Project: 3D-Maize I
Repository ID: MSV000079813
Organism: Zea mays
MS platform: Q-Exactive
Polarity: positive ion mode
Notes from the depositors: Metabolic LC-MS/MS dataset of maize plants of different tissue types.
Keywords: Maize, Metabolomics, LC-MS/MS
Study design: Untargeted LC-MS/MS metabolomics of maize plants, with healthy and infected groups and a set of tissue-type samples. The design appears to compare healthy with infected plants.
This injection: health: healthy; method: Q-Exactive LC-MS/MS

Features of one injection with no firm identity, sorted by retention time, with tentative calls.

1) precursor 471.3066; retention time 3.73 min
471.306 | 100 <precursor>
394.186 | 76
371.218 | 58 <C18H31N2O6+>
127.039 | 51 <C6H7O3+>
202.107 | 41 <C9H16NO4+>
123.117 | 32 <C9H15+>
109.030 | 23
324.217 | 21 <C18H30NO4+>
81.034 | 16 <C5H5O+>
81.071 | 15 <C6H9+>
162.076 | 14 <C6H12NO4+>
331.185 | 13
372.222 | 13
395.189 | 12
85.029 | 11 <C4H5O2+>
231.054 | 10 <C12H9NO4+•>
148.062 | 9
194.085 | 8 <C13H10N2+•>
99.046 | 8
84.046 | 8
332.192 | 8
145.051 | 7
454.214 | 7
85.066 | 7
95.087 | 7
348.186 | 7
109.103 | 7
325.226 | 7
302.201 | 6
366.195 | 5
238.074 | 4
87.009 | 4 <C3H3O3+>
125.097 | 4 <C8H13O+>
412.202 | 3
284.190 | 3
424.310 | 3
Interpretation: Best ion formula, uncertain: C24H43N2O7+. A better scan would help confirm this. (p = 0.76)

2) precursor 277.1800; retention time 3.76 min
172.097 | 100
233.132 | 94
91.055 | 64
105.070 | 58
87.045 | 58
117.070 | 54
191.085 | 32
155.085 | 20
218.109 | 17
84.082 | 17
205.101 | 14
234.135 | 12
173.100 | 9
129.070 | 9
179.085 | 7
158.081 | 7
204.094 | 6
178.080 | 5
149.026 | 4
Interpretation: Low-mass fragments fit 129.070 C10H9+, 117.070 C9H9+, 105.070 C8H9+, 91.055 C7H7+, 87.045 C4H7O2+. Commonly read as 91.055 (benzyl or tropylium), though other structures fit.

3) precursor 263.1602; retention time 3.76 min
158.081 | 100 <C7H12NO3+>
172.097 | 17 <C8H14NO3+>
87.046 | 15
159.086 | 12
219.178 | 7
109.103 | 6
86.061 | 6 <C4H8NO+>
Interpretation: Best ion formula, uncertain: C11H23N2O5+. A better scan would help confirm this. (p = 0.81)

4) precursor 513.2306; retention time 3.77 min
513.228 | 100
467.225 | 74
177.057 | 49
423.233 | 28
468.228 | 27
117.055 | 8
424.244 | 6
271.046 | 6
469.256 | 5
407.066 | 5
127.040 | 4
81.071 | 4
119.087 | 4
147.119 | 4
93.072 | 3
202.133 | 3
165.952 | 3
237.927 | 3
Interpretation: Precursor loses CH2O2 to 467.225. Low-mass fragments fit 117.055 C5H9O3+.

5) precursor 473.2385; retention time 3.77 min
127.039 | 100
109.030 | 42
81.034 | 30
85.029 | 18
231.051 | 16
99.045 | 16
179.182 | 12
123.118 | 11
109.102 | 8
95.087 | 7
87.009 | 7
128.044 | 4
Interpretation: Low-mass fragments fit 127.039 C6H7O3+, 99.045 C5H7O2+, 85.029 C4H5O2+, 81.034 C5H5O+.

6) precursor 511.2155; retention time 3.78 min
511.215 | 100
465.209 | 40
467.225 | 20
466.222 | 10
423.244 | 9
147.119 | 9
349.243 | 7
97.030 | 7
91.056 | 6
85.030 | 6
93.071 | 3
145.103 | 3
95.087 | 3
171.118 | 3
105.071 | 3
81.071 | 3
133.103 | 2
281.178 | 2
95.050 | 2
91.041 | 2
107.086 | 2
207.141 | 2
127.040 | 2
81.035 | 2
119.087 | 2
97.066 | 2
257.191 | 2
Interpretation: Precursor loses CO2 to 467.225. Low-mass fragments fit 107.086 C8H11+.

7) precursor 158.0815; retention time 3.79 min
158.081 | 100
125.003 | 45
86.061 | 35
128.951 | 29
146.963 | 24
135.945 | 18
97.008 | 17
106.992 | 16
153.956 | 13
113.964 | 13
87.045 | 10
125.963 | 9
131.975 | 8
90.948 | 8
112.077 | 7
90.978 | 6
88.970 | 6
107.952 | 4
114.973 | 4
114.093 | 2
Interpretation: The ion is C7H12NO3+. This ion alone may not settle the call. Some main peaks are unassigned, so the spectrum may be mixed.

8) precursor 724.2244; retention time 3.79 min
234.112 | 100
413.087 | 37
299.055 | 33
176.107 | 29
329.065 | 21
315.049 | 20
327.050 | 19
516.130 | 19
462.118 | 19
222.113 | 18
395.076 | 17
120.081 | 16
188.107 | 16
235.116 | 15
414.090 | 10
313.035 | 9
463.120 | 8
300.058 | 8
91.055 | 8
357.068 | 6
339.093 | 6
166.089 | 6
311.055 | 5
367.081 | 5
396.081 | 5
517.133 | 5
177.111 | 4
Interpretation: Low-mass fragments fit 120.081 C8H10N+, 91.055 C7H7+. Commonly read as 120.081 (phenylalanine immonium), though other structures fit. Formula candidates: C36H38NO15+, score 0.45.
